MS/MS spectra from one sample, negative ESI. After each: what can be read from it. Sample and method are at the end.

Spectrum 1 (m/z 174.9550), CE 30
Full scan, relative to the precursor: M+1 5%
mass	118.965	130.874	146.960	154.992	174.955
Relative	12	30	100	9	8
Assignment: Likely inorganic or metal-containing ion. Eluted at 5.0 min.

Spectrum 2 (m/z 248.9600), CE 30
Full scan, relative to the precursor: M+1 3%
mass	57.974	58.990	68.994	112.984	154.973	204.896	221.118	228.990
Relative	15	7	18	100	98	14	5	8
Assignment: Likely inorganic or metal-containing ion. Eluted at 5.2 min.

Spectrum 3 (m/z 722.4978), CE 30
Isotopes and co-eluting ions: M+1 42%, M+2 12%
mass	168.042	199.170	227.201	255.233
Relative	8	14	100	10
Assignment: Likely the lipid PC 28:0 (C36H72NO8P, [M+HCOO]-). Eluted at 5.2 min.
Peak assignments: 168.042 = C4H11NO4P-; 199.170 = C12H23O2-; 227.201 = C14H27O2-; 255.233 = C16H31O2-

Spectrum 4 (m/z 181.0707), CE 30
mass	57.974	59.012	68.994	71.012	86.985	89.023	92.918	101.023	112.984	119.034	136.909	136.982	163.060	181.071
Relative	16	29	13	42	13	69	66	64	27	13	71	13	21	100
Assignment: Ion formula C6H13O6-; adduct and structure open. The spectrum may be mixed. Eluted at 5.3 min.

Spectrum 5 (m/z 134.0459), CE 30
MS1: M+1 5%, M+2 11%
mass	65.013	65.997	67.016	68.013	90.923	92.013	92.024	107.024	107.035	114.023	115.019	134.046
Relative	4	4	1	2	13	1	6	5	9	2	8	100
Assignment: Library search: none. Formula: undetermined. Mass differences fit HCN to 107.035. Fragments with one fitting formula: 107.035 C3H7O4-. Eluted at 5.4 min.

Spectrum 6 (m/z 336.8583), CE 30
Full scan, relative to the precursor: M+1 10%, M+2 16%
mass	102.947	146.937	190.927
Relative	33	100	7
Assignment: Likely inorganic or metal-containing ion. Eluted at 5.5 min.

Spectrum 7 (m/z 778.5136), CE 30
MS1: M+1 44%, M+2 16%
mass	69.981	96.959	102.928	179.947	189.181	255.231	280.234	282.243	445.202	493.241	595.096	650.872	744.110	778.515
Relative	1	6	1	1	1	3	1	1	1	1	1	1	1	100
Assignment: Best ion formula, uncertain: C40H76NO11S-. Eluted at 5.5 min.

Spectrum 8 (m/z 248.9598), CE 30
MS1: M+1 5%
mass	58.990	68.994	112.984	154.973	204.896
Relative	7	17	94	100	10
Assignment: Likely inorganic or metal-containing ion. Eluted at 5.6 min.

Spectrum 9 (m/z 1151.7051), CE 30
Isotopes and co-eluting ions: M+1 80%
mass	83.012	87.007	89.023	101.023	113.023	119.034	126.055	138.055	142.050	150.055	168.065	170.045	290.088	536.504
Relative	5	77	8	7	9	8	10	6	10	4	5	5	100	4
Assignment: Ion C57H103N2O21-, likely [M-H]- of C57H104N2O21; structure open. Class: Sphingolipids. Eluted at 5.6 min.
Ranked candidates for C57H104N2O21 [M-H]-: GM3 d18:1/16:0, CCCCCCCCCCCCCC=CC(O)C(COC1OC(CO)C(OC2OC(CO)C(O)C(OC3(C(=O)O)CC(O)C(NC(C)=O)C(C(O)C(O)CO)O3)C2O)C(O)C1O)NC(=O)CCCCCCCCCCCCCCC (0.30); GM3 d20:1/14:0, CCCCCCCCCCCCCCCC=CC(O)C(COC1OC(CO)C(OC2OC(CO)C(O)C(OC3(C(=O)O)CC(O)C(NC(C)=O)C(C(O)C(O)CO)O3)C2O)C(O)C1O)NC(=O)CCCCCCCCCCCCC (0.10); CCCCCCCCCCCCCCC=CC(O)C(COC1OC(CO)C(OC2OC(CO)C(O)C(OC3(C(=O)O)CC(O)C(NC(C)=O)C(C(O)C(O)CO)O3)C2O)C(O)C1O)NC(=O)CCCCCCCCCCCCCC (0.03); CCCCCCCCCC=CC(O)C(COC1OC(CO)C(OC2OC(CO)C(O)C(OC3(C(=O)O)CC(O)C(NC(C)=O)C(C(O)C(O)CO)O3)C2O)C(O)C1O)NC(=O)CCCCCCCCCCCCCCCCCCC (0.03); something else (0.54)
Peak assignments: 138.055 = C7H8NO2-; 150.055 = C8H8NO2-; 168.065 = C8H10NO3-; 170.045 = C7H8NO4-; 290.088 = C11H16NO8-

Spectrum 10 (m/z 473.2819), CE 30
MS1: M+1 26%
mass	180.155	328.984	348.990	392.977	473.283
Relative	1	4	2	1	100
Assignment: Best ion formula, uncertain: C28H42O4P-. This spectrum alone may not be enough to confirm it. Eluted at 5.6 min.

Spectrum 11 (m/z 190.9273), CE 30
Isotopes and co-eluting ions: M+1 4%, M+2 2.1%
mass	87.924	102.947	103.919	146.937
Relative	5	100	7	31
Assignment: Likely inorganic or metal-containing ion. Eluted at 5.6 min.

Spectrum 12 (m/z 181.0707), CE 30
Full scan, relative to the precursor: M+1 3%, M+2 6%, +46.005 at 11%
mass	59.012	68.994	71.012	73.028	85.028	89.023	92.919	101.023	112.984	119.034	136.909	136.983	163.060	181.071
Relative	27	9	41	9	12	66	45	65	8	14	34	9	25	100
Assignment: Ion formula C6H13O6-; adduct and structure open. Eluted at 6.0 min.

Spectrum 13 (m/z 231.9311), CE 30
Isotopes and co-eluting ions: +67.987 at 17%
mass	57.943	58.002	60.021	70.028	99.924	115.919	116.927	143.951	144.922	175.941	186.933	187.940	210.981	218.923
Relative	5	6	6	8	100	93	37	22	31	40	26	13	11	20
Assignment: Likely inorganic or metal-containing ion. Eluted at 6.0 min.

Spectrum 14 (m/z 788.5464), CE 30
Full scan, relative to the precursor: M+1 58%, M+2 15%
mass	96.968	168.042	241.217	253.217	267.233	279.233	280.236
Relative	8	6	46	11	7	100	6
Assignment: Best ion formula, uncertain: C42H79NO10P-. Eluted at 6.3 min.
Peak assignments: 168.042 = C4H11NO4P-; 241.217 = C15H29O2-; 253.217 = C16H29O2-; 267.233 = C17H31O2-; 279.233 = C18H31O2-

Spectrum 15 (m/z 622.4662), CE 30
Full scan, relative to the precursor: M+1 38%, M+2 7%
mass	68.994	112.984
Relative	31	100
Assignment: Best ion formula, uncertain: C34H65NNaO7-. Another ion of the same compound would help confirm this. Eluted at 6.5 min.

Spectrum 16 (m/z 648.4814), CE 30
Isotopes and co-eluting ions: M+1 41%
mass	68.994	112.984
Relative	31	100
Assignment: Ion formula C36H67NNaO7-; adduct and structure open. Another ion of the same compound would help confirm this. Eluted at 6.6 min.

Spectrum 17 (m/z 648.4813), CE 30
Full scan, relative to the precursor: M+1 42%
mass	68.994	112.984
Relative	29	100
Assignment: Ion formula C36H67NNaO7-; adduct and structure open. Another ion of the same compound would help confirm this. Eluted at 6.8 min.

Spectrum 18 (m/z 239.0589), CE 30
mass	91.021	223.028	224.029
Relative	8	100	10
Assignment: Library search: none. Tentative formulas, best first: C11H12ClN2O2-, score 0.29; C8H15O6S-, score 0.15. Eluted at 6.9 min.

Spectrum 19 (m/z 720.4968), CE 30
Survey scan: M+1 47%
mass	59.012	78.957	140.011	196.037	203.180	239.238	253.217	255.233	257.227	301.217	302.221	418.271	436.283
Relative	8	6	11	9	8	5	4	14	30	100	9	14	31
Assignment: A weak lead: PE O-36:6, C41H72NO7P, [M-H]-. Eluted at 6.9 min.
Peak assignments: 140.011 = C6H4O4-•; 203.180 = C15H23-; 239.238 = C16H31O-; 253.217 = C16H29O2-; 255.233 = C16H31O2-; 257.227 = C19H29-; 301.217 = C20H29O2-; 418.271 = C21H41NO5P-; 436.283 = C21H43NO6P-

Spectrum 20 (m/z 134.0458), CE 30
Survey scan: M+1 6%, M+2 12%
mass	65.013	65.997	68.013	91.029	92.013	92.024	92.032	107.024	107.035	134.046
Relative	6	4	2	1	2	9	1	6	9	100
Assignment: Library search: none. Formula: undetermined. Mass differences fit HCN to 107.035. Fragments with one fitting formula: 107.035 C3H7O4-. Eluted at 7.1 min.

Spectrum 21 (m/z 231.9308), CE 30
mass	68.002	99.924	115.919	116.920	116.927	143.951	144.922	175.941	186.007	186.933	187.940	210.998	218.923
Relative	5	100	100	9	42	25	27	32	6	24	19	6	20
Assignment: Likely inorganic or metal-containing ion. Eluted at 7.6 min.

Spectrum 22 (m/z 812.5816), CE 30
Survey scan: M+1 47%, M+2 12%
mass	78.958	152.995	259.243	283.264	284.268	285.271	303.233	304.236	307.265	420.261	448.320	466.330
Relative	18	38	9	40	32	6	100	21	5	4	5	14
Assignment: A weak lead: PC O-36:4, C44H82NO7P, [M+HCOO]-. Eluted at 7.9 min.
Peak assignments: 152.995 = C3H6O5P-; 259.243 = C19H31-; 283.264 = C18H35O2-; 303.233 = C20H31O2-; 307.265 = C20H35O2-; 448.320 = C23H47NO5P-; 466.330 = C23H49NO6P-

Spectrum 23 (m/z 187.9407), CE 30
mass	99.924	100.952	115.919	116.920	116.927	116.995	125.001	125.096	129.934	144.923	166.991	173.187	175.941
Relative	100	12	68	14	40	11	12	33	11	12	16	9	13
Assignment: Likely inorganic or metal-containing ion. Eluted at 7.9 min.

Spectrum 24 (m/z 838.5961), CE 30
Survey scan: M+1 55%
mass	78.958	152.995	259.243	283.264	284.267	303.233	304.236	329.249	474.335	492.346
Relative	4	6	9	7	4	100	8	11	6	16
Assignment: Best ion formula, uncertain: C47H85NO9P-. Eluted at 8.0 min.
Peak assignments: 152.995 = C3H6O5P-; 259.243 = C19H31-; 283.264 = C18H35O2-; 303.233 = C20H31O2-; 329.249 = C22H33O2-; 474.335 = C25H49NO5P-; 492.346 = C25H51NO6P-

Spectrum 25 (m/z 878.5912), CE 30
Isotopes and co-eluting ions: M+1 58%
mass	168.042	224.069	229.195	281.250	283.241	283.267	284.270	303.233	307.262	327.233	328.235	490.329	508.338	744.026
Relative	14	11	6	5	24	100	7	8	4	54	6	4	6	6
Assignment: Ion formula C49H85NO10P-; adduct and structure open. Eluted at 8.2 min.

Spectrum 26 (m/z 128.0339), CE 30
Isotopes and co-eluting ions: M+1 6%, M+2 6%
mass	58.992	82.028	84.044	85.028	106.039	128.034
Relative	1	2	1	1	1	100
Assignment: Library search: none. Formula: undetermined. Mass differences fit HNCO to 85.028, CO2 to 84.044, CH2O2 to 82.028. Eluted at 8.2 min.

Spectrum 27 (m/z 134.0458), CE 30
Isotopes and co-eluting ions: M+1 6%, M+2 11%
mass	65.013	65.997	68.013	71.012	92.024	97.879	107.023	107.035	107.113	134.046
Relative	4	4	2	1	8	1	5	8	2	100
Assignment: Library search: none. Formula: undetermined. Mass differences fit HCN to 107.035. Fragments with one fitting formula: 107.035 C3H7O4-. Eluted at 8.2 min.

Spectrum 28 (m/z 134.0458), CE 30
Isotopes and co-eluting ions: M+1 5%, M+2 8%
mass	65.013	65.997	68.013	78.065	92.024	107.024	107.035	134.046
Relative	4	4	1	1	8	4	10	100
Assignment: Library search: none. Formula: undetermined. Mass differences fit HCN to 107.035. Fragments with one fitting formula: 107.035 C3H7O4-. Eluted at 8.6 min.

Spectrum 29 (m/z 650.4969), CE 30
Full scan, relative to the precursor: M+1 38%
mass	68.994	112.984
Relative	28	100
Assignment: Best ion formula, uncertain: C36H69NNaO7-. Another ion of the same compound would help confirm this. Eluted at 8.8 min.

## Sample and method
Organism: Homo sapiens
Acquired on: Thermo LTQ XL
Material: lung tissue
Method: reversed phase C18 UPLC, LTQ XL
Sample: chromatography: Reversed phase; ACQUITY UPLC BEH C18 (50 x 2.1mm,1.7um)
Data set: Tissue Lipidomic Profiling for Detection of Non-Small Cell Lung Cancer
